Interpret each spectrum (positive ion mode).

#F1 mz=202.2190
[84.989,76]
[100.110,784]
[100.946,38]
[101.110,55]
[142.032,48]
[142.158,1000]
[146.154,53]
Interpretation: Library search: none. No confident formula. RT 10.9 min.

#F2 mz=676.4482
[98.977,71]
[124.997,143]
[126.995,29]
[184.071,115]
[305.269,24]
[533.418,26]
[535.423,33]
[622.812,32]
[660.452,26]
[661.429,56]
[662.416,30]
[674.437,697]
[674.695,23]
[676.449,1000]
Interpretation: Best ion formula, uncertain: C35H67NO9P+. RT 11.2 min.

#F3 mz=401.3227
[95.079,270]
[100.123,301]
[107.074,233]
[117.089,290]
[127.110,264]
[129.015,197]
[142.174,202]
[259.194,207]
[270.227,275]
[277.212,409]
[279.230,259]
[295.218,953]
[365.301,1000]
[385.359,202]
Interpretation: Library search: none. No confident formula. Losses from the precursor: 2 H2O to 365.301. RT 11.2 min.

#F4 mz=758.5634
[98.980,16]
[104.104,25]
[124.998,151]
[184.076,201] <C12H10NO+>
[185.078,15]
[758.566,1000] <C42H81NO8P+ (precursor)>
Interpretation: Likely the lipid PC 34:2 (C42H80NO8P, [M+H]+). This scan alone may not settle the call. Estimated probability 0.74. RT 11.3 min.

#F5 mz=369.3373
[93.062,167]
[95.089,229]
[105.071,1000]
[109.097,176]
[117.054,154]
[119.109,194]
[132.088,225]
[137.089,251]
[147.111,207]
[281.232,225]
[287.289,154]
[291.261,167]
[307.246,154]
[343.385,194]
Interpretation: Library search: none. No confident formula. Small ions: 147.111 C6H15N2O2+, 117.054 C5H9O3+. RT 11.3 min.

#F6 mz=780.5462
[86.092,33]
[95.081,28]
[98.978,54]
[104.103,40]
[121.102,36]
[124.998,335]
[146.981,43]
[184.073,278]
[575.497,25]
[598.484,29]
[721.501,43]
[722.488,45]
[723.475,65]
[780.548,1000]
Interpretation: Composition C44H79NO8P+; not identified further. RT 11.5 min.

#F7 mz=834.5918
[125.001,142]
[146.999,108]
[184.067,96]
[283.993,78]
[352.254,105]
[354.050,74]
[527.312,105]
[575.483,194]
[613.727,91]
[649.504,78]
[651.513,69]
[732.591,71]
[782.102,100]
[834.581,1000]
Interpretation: Best ion formula, uncertain: C48H85NO8P+. RT 11.6 min.

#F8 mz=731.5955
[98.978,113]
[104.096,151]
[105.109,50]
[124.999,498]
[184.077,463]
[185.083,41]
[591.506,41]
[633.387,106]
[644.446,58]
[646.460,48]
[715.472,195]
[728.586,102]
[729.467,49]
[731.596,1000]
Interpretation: Best ion formula, uncertain: C41H84N2O6P+. This scan alone may not settle the call. RT 11.6 min.

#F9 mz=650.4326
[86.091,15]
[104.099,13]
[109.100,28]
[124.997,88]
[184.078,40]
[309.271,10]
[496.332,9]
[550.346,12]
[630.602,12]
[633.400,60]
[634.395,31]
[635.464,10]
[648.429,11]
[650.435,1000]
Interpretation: Best ion formula, uncertain: C33H65NO9P+. This scan alone may not settle the call. RT 11.7 min.

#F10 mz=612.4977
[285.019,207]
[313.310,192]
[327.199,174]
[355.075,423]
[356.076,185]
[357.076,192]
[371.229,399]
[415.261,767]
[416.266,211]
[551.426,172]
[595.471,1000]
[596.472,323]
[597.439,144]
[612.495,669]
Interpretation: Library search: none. No confident formula. Losses from the precursor: NH3 to 595.471. RT 11.9 min.

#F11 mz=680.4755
[327.079,148]
[383.138,271] <C22H24O4P+>
[384.147,62]
[439.200,507] <C26H32O4P+>
[440.200,120]
[495.262,257] <C30H40O4P+>
[496.269,102] <C30H41O4P+•>
[607.392,229]
[608.387,94]
[661.423,95]
[662.439,83]
[663.451,1000] <C42H64O4P+ (NH3 lost)>
[664.450,563]
[665.455,143]
Interpretation: [M+NH4]+ of C42H63O4P, probably Tris(2,4-di-tert-butylphenyl)phosphate, CC(C)(C)c1ccc(OP(=O)(Oc2ccc(C(C)(C)C)cc2C(C)(C)C)Oc2ccc(C(C)(C)C)cc2C(C)(C)C)c(C(C)(C)C)c1. Class: Organic phosphoric acids and derivatives. Estimated probability 0.74. RT 12.0 min.
Chance of each structure for C42H63O4P [M+NH4]+: Tris(2,4-di-tert-butylphenyl)phosphate, CC(C)(C)c1ccc(OP(=O)(Oc2ccc(C(C)(C)C)cc2C(C)(C)C)Oc2ccc(C(C)(C)C)cc2C(C)(C)C)c(C(C)(C)C)c1 (74%) | none of these (26%)

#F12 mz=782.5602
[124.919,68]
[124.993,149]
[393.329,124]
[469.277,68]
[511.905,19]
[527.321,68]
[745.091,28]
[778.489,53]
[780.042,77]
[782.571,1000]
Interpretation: Best ion formula, uncertain: C44H81NO8P+. This scan alone may not settle the call. RT 12.0 min.

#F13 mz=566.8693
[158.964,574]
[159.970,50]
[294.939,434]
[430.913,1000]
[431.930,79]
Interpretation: Reads as inorganic or metal-containing ion. Estimated probability 0.80. RT 13.4 min.

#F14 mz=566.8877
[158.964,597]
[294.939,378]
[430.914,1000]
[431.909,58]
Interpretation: Reads as inorganic or metal-containing ion. Estimated probability 0.80. RT 13.6 min.

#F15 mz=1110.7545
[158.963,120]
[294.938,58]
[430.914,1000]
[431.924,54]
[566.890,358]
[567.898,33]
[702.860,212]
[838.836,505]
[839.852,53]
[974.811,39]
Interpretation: Probably not a sample metabolite as such: salt cluster ion, C13H15N2O33Na15K+. Estimated probability 0.58. RT 14.5 min.

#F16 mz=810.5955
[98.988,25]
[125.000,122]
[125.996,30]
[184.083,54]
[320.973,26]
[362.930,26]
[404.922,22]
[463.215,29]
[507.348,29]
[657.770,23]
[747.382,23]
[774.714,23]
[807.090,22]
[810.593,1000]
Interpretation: A weak lead: PC 38:4, C46H84NO8P, [M+H]+. RT 15.1 min.

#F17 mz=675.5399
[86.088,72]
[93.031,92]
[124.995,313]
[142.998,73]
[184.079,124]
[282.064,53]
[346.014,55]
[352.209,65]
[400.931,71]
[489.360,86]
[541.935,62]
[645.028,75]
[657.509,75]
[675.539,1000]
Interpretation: Best ion formula, uncertain: C37H76N2O6P+. RT 15.1 min.

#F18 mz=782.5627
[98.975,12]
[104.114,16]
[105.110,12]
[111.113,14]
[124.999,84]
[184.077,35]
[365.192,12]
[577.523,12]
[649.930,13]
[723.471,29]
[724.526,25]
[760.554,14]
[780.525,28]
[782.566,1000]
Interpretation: C44H81NO8P+; most likely C44H80NO8P as [M+H]+. No structure assigned. RT 15.2 min.

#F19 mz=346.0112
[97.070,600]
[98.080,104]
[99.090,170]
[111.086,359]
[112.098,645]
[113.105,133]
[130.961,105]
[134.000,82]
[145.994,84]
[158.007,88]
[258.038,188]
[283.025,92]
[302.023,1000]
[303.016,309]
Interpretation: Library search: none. No confident formula. Losses from the precursor: CO2 to 302.023. Small ions: 99.090 C5H11N2+. RT 15.3 min.

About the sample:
Instrument: micrOTOF-Q II
Study design: Cells infected with SARS-CoV-2 are studied by metabolomics and lipidomics using HPLC-MS to find biomarkers of the inflammatory condition.
Run type: blank
Study: Study on the metabolomics and lipidomics approach of cells infected by SARS-CoV-2 virus
